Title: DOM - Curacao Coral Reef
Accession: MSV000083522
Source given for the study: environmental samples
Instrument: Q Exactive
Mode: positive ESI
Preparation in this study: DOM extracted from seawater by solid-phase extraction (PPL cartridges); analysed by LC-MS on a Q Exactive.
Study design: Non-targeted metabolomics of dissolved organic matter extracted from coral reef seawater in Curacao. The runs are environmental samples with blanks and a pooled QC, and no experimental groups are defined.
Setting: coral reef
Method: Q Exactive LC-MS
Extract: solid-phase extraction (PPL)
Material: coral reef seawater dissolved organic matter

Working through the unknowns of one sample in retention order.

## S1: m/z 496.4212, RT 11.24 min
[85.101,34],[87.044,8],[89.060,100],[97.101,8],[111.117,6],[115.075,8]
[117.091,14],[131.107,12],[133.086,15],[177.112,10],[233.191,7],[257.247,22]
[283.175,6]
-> Tentatively 3,6,9,12,15,18-Hexaoxadotriacontan-1-ol, CCCCCCCCCCCCCCOCCOCCOCCOCCOCCOCCO or a related isomer (C26H54O7, [M+NH4]+). Likely class: Organooxygen compounds. Estimated probability 0.53.
Possible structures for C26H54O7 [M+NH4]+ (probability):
- 3,6,9,12,15,18-Hexaoxadotriacontan-1-ol, CCCCCCCCCCCCCCOCCOCCOCCOCCOCCOCCO (0.29)
- CCCCCCCCCCCCOCCOCCOCCOCCOCC(C)OCC(C)O (in silico) (0.04)
- not listed (0.67)
Peak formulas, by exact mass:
- 85.101 C6H13+
- 87.044 C4H7O2+
- 97.101 C7H13+
- 111.117 C8H15+
- 115.075 C6H11O2+
- 117.091 C6H13O2+
- 131.107 C7H15O2+
- 233.191 C16H25O+
- 257.247 C16H33O2+
- 283.175 C12H27O7+

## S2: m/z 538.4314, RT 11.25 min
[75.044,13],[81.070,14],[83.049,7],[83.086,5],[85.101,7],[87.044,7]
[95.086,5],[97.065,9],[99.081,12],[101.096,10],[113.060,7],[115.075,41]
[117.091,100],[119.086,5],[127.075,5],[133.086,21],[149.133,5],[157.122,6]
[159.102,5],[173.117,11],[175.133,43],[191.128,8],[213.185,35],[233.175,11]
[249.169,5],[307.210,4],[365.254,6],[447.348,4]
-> Tentative formulas, best first: C28H60NO8+ (score 0.57, explains 97%). The first would be C28H56O8 as [M+NH4]+. Assuming C28H60NO8+: assigned ions: 365.254 C18H37O7+, 233.175 C12H25O4+, 213.185 C13H25O2+, 191.128 C9H19O4+, 175.133 C9H19O3+, 173.117 C9H17O3+, 159.102 C8H15O3+, 157.122 C9H17O2+, 149.133 C11H17+, 127.075 C7H11O2+, 119.086 C9H11+, 117.091 C6H13O2+, 115.075 C6H11O2+, 113.060 C6H9O2+, 101.096 C6H13O+, 99.081 C6H11O+, 97.065 C6H9O+, 95.086 C7H11+, 87.044 C4H7O2+, 85.101 C6H13+, 83.086 C6H11+, 83.049 C5H7O+, 81.070 C6H9+, 75.044 C3H7O2+.

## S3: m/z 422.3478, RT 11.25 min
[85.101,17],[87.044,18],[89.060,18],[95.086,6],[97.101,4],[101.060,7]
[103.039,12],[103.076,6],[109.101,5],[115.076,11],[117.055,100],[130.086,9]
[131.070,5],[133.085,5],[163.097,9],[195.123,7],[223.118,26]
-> Tentatively methyl 2-[2-[2-(2-tridecoxyethoxy)ethoxy]ethoxy]acetate, CCCCCCCCCCCCCOCCOCCOCCOCC(=O)OC or a related isomer (C22H44O6, [M+NH4]+). Estimated probability 0.59.
Possible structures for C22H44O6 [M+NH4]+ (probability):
- methyl 2-[2-[2-(2-tridecoxyethoxy)ethoxy]ethoxy]acetate, CCCCCCCCCCCCCOCCOCCOCCOCC(=O)OC (0.59)
- not listed (0.41)
Peak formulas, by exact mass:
- 85.101 C6H13+
- 87.044 C4H7O2+
- 95.086 C7H11+
- 97.101 C7H13+
- 101.060 C5H9O2+
- 103.039 C4H7O3+
- 103.076 C5H11O2+
- 109.101 C8H13+
- 115.076 C6H11O2+
- 117.055 C5H9O3+
- 131.070 C6H11O3+
- 163.097 C7H15O4+
- 195.123 C8H19O5+
- 223.118 C9H19O6+

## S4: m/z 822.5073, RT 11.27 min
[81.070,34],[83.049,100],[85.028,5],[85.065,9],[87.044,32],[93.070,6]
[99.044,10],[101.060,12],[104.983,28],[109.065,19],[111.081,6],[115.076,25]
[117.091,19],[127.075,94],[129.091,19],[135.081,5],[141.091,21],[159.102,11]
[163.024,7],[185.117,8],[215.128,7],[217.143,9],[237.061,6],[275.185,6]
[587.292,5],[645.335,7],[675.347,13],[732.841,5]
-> Low-mass fragments fit 159.102 C8H15O3+, 141.091 C8H13O2+, 129.091 C7H13O2+, 127.075 C7H11O2+, 117.091 C6H13O2+, 115.076 C6H11O2+, 111.081 C7H11O+, 109.065 C7H9O+, 101.060 C5H9O2+, 99.044 C5H7O2+, 93.070 C7H9+, 87.044 C4H7O2+, 85.065 C5H9O+, 83.049 C5H7O+, 81.070 C6H9+.

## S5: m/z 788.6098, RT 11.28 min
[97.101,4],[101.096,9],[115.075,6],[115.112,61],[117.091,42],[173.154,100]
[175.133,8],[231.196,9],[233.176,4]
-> C40H86NO13+; most likely C40H82O13 as [M+NH4]+. No structure assigned. Estimated probability 0.88.
Possible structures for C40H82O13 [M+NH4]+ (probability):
- CCCCOCC(C)OCC(C)OCC(C)OCC(C)OCC(C)OCC(C)OCC(C)OCC(C)OCC(C)OCC(C)OCC(C)OCC(C)O (0.49)
- CCCCOC(C)COC(C)COC(C)COC(C)COC(C)COC(C)COC(C)COC(C)COC(C)COC(C)COC(C)COC(C)CO (0.15)
- not listed (0.36)
Peak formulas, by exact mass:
- 97.101 C7H13+
- 101.096 C6H13O+
- 115.075 C6H11O2+
- 115.112 C7H15O+
- 117.091 C6H13O2+
- 173.154 C10H21O2+
- 175.133 C9H19O3+
- 231.196 C13H27O3+
- 233.176 C12H25O4+

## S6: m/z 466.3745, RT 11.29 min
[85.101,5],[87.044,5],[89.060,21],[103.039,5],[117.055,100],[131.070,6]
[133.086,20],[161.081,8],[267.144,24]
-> Tentatively CCCCCCCCCCCCCOCCOCCOCCOCCOCC(=O)OC or a related isomer (C24H48O7, [M+NH4]+). Estimated probability 0.61.
Possible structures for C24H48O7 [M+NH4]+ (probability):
- CCCCCCCCCCCCCOCCOCCOCCOCCOCC(=O)OC (0.61)
- not listed (0.39)
Peak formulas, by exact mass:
- 85.101 C6H13+
- 87.044 C4H7O2+
- 103.039 C4H7O3+
- 117.055 C5H9O3+
- 131.070 C6H11O3+
- 161.081 C7H13O4+
- 267.144 C11H23O7+

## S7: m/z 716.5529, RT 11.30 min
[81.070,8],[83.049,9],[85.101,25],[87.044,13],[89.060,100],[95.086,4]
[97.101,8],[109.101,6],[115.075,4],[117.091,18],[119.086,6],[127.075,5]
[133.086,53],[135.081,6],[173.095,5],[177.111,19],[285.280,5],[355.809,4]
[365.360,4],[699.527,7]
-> Tentatively CCCCCCCCCCCCCCOCCOCCOCCOCCOCCOCCOCCOCCOCCOCCOCCO or a related isomer (C36H74O12, [M+NH4]+). Estimated probability 0.67.
Possible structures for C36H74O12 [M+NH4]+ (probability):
- CCCCCCCCCCCCCCOCCOCCOCCOCCOCCOCCOCCOCCOCCOCCOCCO (0.67)
- not listed (0.33)
Peak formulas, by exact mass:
- 81.070 C6H9+
- 83.049 C5H7O+
- 85.101 C6H13+
- 87.044 C4H7O2+
- 89.060 C4H9O2+
- 95.086 C7H11+
- 97.101 C7H13+
- 109.101 C8H13+
- 115.075 C6H11O2+
- 117.091 C6H13O2+
- 119.086 C9H11+
- 127.075 C7H11O2+
- 133.086 C6H13O3+
- 135.081 C9H11O+
- 173.095 C12H13O+
- 177.111 C8H17O4+
- 285.280 C18H37O2+
- 699.527 C36H75O12+

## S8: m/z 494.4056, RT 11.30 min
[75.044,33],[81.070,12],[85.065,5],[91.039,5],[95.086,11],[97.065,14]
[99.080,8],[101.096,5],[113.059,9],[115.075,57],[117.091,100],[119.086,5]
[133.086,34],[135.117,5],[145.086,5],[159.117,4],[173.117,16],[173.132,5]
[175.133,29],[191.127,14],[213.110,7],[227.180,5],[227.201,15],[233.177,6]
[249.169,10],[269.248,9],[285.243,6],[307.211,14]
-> Tentative composition C26H56NO7+. Estimated probability 0.63.
Peak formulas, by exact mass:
- 75.044 C3H7O2+
- 81.070 C6H9+
- 85.065 C5H9O+
- 91.039 C3H7O3+
- 95.086 C7H11+
- 97.065 C6H9O+
- 99.080 C6H11O+
- 101.096 C6H13O+
- 113.059 C6H9O2+
- 115.075 C6H11O2+
- 117.091 C6H13O2+
- 119.086 C9H11+
- 135.117 C10H15+
- 145.086 C7H13O3+
- 159.117 C12H15+
- 173.117 C9H17O3+
- 175.133 C9H19O3+
- 191.127 C9H19O4+
- 227.180 C17H23+
- 227.201 C14H27O2+
- 249.169 C12H25O5+
- 269.248 C17H33O2+
- 307.211 C15H31O6+

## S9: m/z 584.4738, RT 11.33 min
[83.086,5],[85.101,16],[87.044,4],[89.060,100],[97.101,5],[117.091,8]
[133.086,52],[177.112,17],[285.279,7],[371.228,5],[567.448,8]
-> Tentatively CCCCCCCCCCCCCCOCCOCCOCCOCCOCCOCCOCCOCCO or a related isomer (C30H62O9, [M+NH4]+). Likely class: Organooxygen compounds. Estimated probability 0.65.
Possible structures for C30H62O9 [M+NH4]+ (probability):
- CCCCCCCCCCCCCCOCCOCCOCCOCCOCCOCCOCCOCCO (0.65)
- not listed (0.35)
Peak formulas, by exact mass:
- 83.086 C6H11+
- 85.101 C6H13+
- 87.044 C4H7O2+
- 89.060 C4H9O2+
- 97.101 C7H13+
- 117.091 C6H13O2+
- 133.086 C6H13O3+
- 177.112 C8H17O4+
- 285.279 C18H37O2+
- 371.228 C16H35O9+
- 567.448 C30H63O9+

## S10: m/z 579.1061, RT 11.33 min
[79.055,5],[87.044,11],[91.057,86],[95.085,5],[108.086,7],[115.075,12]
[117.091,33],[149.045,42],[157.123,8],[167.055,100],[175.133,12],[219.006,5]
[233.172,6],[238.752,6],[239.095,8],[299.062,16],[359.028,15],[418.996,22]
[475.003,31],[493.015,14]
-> Likely siloxane background ion. A better scan would help confirm this. Estimated probability 0.93.

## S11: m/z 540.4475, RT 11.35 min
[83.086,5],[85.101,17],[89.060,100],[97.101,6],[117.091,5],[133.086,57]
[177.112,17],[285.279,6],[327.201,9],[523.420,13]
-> Tentatively CCCCCCCCCCCCCCOCCOCCOCCOCCOCCOCCOCCO or a related isomer (C28H58O8, [M+NH4]+). Estimated probability 0.53.
Possible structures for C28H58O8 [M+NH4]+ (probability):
- CCCCCCCCCCCCCCOCCOCCOCCOCCOCCOCCOCCO (0.53)
- not listed (0.47)
Peak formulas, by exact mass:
- 83.086 C6H11+
- 85.101 C6H13+
- 97.101 C7H13+
- 117.091 C6H13O2+
- 285.279 C18H37O2+
- 327.201 C14H31O8+
- 523.420 C28H59O8+

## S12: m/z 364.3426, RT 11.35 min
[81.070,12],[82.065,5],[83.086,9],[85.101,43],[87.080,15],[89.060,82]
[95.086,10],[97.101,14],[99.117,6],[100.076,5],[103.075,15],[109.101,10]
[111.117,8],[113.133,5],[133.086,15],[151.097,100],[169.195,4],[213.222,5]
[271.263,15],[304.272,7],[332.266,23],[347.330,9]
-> C20H46NO4+; most likely C20H42O4 as [M+NH4]+. No structure assigned. Likely class: Organooxygen compounds. Estimated probability 0.87.
Possible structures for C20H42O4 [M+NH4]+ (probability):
- 2-[2-(2-tetradecoxyethoxy)ethoxy]ethanol, CCCCCCCCCCCCCCOCCOCCOCCO (0.10)
- CCCCCCCCCCCCOCCOCC(C)OCC(C)O (in silico) (0.06)
- not listed (0.84)
Peak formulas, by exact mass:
- 81.070 C6H9+
- 83.086 C6H11+
- 85.101 C6H13+
- 87.080 C5H11O+
- 95.086 C7H11+
- 97.101 C7H13+
- 99.117 C7H15+
- 103.075 C5H11O2+
- 109.101 C8H13+
- 111.117 C8H15+
- 113.133 C8H17+
- 151.097 C6H15O4+
- 169.195 C12H25+
- 271.263 C17H35O2+

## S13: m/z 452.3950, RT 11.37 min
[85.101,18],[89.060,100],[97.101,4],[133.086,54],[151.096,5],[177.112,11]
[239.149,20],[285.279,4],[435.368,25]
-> [M+NH4]+ of C24H50O6; probably CCCCCCCCCCCCCCOCCOCCOCCOCCOCCO or a near isomer. Estimated probability 0.73.
Possible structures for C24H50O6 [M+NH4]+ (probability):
- CCCCCCCCCCCCCCOCCOCCOCCOCCOCCO (0.73)
- not listed (0.27)
Peak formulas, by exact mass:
- 85.101 C6H13+
- 97.101 C7H13+
- 151.096 C6H15O4+
- 239.149 C10H23O6+
- 435.368 C24H51O6+

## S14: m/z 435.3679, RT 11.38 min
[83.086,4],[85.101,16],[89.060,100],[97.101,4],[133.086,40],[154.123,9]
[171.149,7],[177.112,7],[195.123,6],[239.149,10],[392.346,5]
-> Tentatively CCCCCCCCCCCCCCOCCOCCOCCOCCOCCO or a related isomer (C24H50O6, [M+H]+). Estimated probability 0.56.
Possible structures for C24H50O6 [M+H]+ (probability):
- CCCCCCCCCCCCCCOCCOCCOCCOCCOCCO (0.56)
- not listed (0.44)
Peak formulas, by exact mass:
- 83.086 C6H11+
- 85.101 C6H13+
- 97.101 C7H13+
- 195.123 C8H19O5+
- 239.149 C10H23O6+

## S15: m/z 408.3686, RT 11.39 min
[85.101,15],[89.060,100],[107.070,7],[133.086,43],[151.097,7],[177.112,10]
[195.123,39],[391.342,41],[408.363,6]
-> Tentatively 2-[2-[2-(2-tetradecoxyethoxy)ethoxy]ethoxy]ethanol, CCCCCCCCCCCCCCOCCOCCOCCOCCO or a related isomer (C22H46O5, [M+NH4]+). Likely class: Organooxygen compounds. Estimated probability 0.69.
Possible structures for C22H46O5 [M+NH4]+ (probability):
- 2-[2-[2-(2-tetradecoxyethoxy)ethoxy]ethoxy]ethanol, CCCCCCCCCCCCCCOCCOCCOCCOCCO (0.69)
- not listed (0.31)
Peak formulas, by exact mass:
- 85.101 C6H13+
- 107.070 C4H11O3+
- 151.097 C6H15O4+
- 195.123 C8H19O5+
- 391.342 C22H47O5+

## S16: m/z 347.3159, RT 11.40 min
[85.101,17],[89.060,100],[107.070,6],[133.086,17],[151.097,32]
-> [M+H]+ of C20H42O4; probably 2-[2-(2-tetradecoxyethoxy)ethoxy]ethanol, CCCCCCCCCCCCCCOCCOCCOCCO or a near isomer. Estimated probability 0.72.
Possible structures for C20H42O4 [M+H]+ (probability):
- 2-[2-(2-tetradecoxyethoxy)ethoxy]ethanol, CCCCCCCCCCCCCCOCCOCCOCCO (0.72)
- not listed (0.28)
Peak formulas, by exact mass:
- 85.101 C6H13+
- 107.070 C4H11O3+
- 151.097 C6H15O4+

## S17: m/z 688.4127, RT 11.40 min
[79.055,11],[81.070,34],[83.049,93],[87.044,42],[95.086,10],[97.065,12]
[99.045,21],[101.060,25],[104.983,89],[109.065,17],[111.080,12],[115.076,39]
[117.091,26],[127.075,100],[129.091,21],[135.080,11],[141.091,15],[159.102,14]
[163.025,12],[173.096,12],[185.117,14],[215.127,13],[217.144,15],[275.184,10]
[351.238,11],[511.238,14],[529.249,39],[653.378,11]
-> Low-mass fragments fit 159.102 C8H15O3+, 141.091 C8H13O2+, 135.080 C9H11O+, 129.091 C7H13O2+, 127.075 C7H11O2+, 117.091 C6H13O2+, 115.076 C6H11O2+, 111.080 C7H11O+, 109.065 C7H9O+, 101.060 C5H9O2+, 99.045 C5H7O2+, 97.065 C6H9O+, 95.086 C7H11+, 87.044 C4H7O2+, 83.049 C5H7O+, 81.070 C6H9+, 79.055 C6H7+.

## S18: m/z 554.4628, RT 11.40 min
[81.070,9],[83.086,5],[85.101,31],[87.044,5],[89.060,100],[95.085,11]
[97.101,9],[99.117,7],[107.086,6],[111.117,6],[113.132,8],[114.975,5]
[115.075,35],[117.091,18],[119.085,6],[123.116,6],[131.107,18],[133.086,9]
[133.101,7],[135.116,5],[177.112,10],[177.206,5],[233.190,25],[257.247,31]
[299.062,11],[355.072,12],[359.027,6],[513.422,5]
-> C29H64NO8+; most likely C29H60O8 as [M+NH4]+. No structure assigned. Estimated probability 0.97.
Possible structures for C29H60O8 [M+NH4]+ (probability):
- CCCCCCCCCCCCOCCOCCOCCOCCOCCOCCOCCOC(C)C (0.21)
- not listed (0.79)
Peak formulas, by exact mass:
- 81.070 C6H9+
- 83.086 C6H11+
- 85.101 C6H13+
- 87.044 C4H7O2+
- 95.085 C7H11+
- 97.101 C7H13+
- 99.117 C7H15+
- 107.086 C8H11+
- 111.117 C8H15+
- 113.132 C8H17+
- 115.075 C6H11O2+
- 117.091 C6H13O2+
- 119.085 C9H11+
- 123.116 C9H15+
- 131.107 C7H15O2+
- 133.101 C10H13+
- 135.116 C10H15+
- 233.190 C16H25O+
- 257.247 C16H33O2+

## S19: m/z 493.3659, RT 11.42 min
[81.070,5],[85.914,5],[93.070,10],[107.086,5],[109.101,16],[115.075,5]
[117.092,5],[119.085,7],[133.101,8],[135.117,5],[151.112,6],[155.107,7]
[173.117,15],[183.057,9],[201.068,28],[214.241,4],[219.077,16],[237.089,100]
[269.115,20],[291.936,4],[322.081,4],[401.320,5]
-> Tentative formulas, best first: C26H54O6P+ (score 0.53, explains 90%). The first would be C26H53O6P as [M+H]+. Assuming C26H54O6P+: fragments: 269.115 C10H22O6P+, 237.089 C9H18O5P+, 219.077 C9H16O4P+, 201.068 C9H14O3P+, 173.117 C9H17O3+, 155.107 C9H15O2+, 151.112 C10H15O+, 135.117 C10H15+, 133.101 C10H13+, 119.085 C9H11+, 117.092 C6H13O2+, 115.075 C6H11O2+, 109.101 C8H13+, 107.086 C8H11+, 93.070 C7H9+, 81.070 C6H9+.
